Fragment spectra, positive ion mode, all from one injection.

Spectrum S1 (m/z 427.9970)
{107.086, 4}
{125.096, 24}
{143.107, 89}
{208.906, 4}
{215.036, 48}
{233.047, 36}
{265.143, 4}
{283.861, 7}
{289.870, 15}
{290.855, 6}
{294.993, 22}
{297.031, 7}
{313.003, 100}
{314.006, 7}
Low-mass fragments fit 143.107 C8H15O2+, 125.096 C8H13O+. No confident formula. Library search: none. tR 0.8 min.

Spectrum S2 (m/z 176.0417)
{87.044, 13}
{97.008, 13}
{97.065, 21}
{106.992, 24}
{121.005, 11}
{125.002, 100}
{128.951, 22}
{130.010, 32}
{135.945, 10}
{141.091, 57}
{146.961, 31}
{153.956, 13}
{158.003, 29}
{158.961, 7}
No confident formula. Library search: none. tR 1.1 min.

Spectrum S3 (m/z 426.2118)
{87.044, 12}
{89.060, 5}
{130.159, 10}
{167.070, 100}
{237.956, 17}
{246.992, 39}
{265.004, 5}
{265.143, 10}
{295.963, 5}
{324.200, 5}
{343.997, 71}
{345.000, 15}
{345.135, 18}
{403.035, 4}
Low-mass fragments fit 130.159 C8H20N+, 87.044 C4H7O2+. No confident formula. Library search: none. tR 1.3 min.

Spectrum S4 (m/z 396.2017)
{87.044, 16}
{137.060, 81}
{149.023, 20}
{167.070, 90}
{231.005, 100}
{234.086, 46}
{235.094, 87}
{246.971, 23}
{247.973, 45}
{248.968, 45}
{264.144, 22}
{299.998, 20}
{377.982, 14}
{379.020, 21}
Ion formula probably C20H30NO7+. This spectrum alone may not be enough to confirm it. Much of the strong signal is not assigned to this ion. tR 1.5 min.

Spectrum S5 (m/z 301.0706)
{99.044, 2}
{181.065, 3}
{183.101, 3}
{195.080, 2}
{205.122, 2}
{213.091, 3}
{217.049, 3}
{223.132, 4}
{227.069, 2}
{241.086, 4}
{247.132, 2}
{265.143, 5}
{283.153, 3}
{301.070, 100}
Composition C16H13O6+; not identified further. tR 3.8 min.
Peak formulas, by exact mass: 301.070 = precursor; 227.069 = C14H11O3+ (loss of C2H2O3); 217.049 = C12H9O4+ (loss of C4H4O2); 213.091 = C14H13O2+ (loss of C2O4); 195.080 = C14H11O+ (loss of C2H2O5); 181.065 = C13H9O+ (loss of C3H4O5); 99.044 = C5H7O2+

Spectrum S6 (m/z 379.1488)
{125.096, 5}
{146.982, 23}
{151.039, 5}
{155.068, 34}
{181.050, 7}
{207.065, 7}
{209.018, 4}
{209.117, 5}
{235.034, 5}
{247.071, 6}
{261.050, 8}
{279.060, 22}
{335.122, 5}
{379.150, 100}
Low-mass fragments fit 125.096 C8H13O+. No confident formula. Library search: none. tR 3.9 min.

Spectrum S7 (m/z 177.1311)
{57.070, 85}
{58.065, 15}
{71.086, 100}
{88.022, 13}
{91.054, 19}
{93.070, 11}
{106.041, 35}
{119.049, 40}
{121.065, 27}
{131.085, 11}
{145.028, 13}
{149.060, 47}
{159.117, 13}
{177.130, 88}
Ion formula probably C9H21OS+. This spectrum alone may not be enough to confirm it. tR 4.7 min.

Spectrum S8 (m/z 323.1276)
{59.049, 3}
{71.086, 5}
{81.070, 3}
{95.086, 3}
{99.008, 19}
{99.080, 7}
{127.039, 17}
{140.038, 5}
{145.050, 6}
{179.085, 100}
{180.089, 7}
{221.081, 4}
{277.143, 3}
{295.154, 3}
Ion C20H19O4+, likely [M+H]+ of C20H18O4; structure open. tR 5.4 min.
Peak formulas, by exact mass: 179.085 = C14H11+ (loss of C6H8O4); 145.050 = C6H9O4+ (loss of C14H10); 127.039 = C6H7O3+ (loss of C14H12O); 99.080 = C6H11O+; 99.008 = C4H3O3+; 71.086 = C5H11+

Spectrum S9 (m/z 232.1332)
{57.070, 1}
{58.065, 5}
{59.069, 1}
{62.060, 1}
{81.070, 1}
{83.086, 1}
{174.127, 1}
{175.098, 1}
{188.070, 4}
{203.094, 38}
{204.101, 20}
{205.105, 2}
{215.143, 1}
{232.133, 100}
Likely 7-Diethylamino-4-methylcoumarin, CCN(CC)c1ccc2c(C)cc(=O)oc2c1 (C14H17NO2, [M+H]+). Class: Coumarins and derivatives. tR 5.5 min.
Candidates for C14H17NO2 [M+H]+, with the chance of each: 7-Diethylamino-4-methylcoumarin, CCN(CC)c1ccc2c(C)cc(=O)oc2c1 0.83; something else 0.17
Peak formulas, by exact mass: 232.133 = precursor; 204.101 = C12H14NO2+ (loss of C2H4); 203.094 = C12H13NO2+•; 188.070 = C11H10NO2+ (loss of C3H8); 58.065 = C3H8N+ (loss of C11H10O2)

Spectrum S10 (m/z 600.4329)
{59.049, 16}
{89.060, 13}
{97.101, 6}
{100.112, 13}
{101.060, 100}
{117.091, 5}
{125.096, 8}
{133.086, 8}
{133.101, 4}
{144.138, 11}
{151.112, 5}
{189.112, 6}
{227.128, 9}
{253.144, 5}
Ion C29H62NO11+, likely [M+NH4]+ of C29H58O11; structure open. tR 6.0 min.
Peak formulas, by exact mass: 253.144 = C14H21O4+; 227.128 = C12H19O4+; 189.112 = C9H17O4+; 151.112 = C10H15O+; 133.101 = C10H13+; 133.086 = C6H13O3+; 125.096 = C8H13O+; 117.091 = C6H13O2+; 101.060 = C5H9O2+; 97.101 = C7H13+; 89.060 = C4H9O2+; 59.049 = C3H7O+

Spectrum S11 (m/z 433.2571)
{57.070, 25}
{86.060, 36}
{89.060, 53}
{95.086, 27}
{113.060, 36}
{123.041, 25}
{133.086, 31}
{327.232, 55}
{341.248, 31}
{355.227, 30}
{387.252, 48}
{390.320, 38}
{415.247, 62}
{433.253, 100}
Losses from the precursor: H2O to 415.247, CH2O2 to 387.252. Low-mass fragments fit 133.086 C6H13O3+, 113.060 C6H9O2+, 95.086 C7H11+, 89.060 C4H9O2+, 86.060 C4H8NO+, 57.070 C4H9+. Often a marker: 133.086 (polyethylene glycol unit), 89.060 (polyethylene glycol unit); isomers are possible. No confident formula. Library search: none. tR 6.3 min.

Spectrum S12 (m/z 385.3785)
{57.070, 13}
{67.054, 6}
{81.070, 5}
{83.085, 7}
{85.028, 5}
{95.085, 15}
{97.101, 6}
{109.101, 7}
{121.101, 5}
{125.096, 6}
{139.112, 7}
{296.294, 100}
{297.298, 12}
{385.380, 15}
Ion formula probably C23H49N2O2+. tR 6.4 min.
Candidates for C23H49N2O2 [M]+, with the chance of each: CCCCCCCCCCCCCCCC(=O)NCCC[N+](C)(C)CCO 0.30; something else 0.70
Peak formulas, by exact mass: 385.380 = precursor; 296.294 = C19H38NO+ (loss of C4H11NO); 139.112 = C9H15O+; 125.096 = C8H13O+; 121.101 = C9H13+; 109.101 = C8H13+; 97.101 = C7H13+; 95.085 = C7H11+; 85.028 = C4H5O2+; 83.085 = C6H11+; 81.070 = C6H9+; 67.054 = C5H7+; 57.070 = C4H9+

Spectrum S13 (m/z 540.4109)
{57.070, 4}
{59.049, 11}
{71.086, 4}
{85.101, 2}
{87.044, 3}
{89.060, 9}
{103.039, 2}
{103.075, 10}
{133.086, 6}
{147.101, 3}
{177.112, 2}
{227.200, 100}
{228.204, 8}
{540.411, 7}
[M+NH4]+ of C27H54O9; probably CCCCCCCCCCCC(=O)OCCOCCOCCOCCOCCOCCOCCOC or a near isomer. Class: Fatty Acyls. tR 7.5 min.
Candidates for C27H54O9 [M+NH4]+, with the chance of each: CCCCCCCCCCCC(=O)OCCOCCOCCOCCOCCOCCOCCOC 0.71; something else 0.29
Peak formulas, by exact mass: 540.411 = precursor; 227.200 = C14H27O2+; 133.086 = C6H13O3+; 103.075 = C5H11O2+; 89.060 = C4H9O2+; 59.049 = C3H7O+

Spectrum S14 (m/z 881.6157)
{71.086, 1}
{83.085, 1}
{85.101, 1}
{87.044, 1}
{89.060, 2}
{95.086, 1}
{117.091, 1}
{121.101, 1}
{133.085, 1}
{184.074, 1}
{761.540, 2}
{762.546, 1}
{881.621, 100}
[M+Na]+ of C44H90O15; a weak lead is CCCCCCCCCCCCCCCCOCCOCCOCCOCCOCCOCCOCCOCCOCCOCCOCCOCCOCCOCCO or something close to it. Class: Organooxygen compounds. Another ion of the same compound would help confirm this. tR 8.6 min.
Peak formulas, by exact mass: 881.621 = precursor; 184.074 = C9H12O4+•; 133.085 = C6H13O3+; 121.101 = C9H13+; 117.091 = C6H13O2+; 95.086 = C7H11+; 89.060 = C4H9O2+; 87.044 = C4H7O2+; 85.101 = C6H13+; 83.085 = C6H11+; 71.086 = C5H11+

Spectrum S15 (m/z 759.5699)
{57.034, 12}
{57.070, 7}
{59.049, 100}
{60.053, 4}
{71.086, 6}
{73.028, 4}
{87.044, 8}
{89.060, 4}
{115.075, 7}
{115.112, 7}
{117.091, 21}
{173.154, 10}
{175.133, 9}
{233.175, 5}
Low-mass fragments fit 173.154 C10H21O2+, 117.091 C6H13O2+, 115.112 C7H15O+, 115.075 C6H11O2+, 87.044 C4H7O2+, 71.086 C5H11+, 59.049 C3H7O+, 57.070 C4H9+, 57.034 C3H5O+. Ranked ion formulas (unconfirmed): C53H75O3+ (92% of fragment height). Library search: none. tR 10.9 min.

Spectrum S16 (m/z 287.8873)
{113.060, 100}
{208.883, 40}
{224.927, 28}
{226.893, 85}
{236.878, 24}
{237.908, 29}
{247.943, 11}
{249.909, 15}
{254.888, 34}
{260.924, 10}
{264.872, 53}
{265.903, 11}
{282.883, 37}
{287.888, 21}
Likely inorganic or metal-containing ion. tR 12.4 min.

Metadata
Source given for the study: built environment
MS platform: Q Exactive
Preparation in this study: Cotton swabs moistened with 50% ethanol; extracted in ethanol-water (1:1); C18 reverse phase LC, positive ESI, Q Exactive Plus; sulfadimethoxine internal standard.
Method: C18 positive ESI Q Exactive Plus
Surface location: floor_addIfOfficeOrLab
Extract: 50% ethanol
Material: metal surface swab
Setting: teaching building
Dataset: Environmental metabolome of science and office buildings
Keywords: built environment
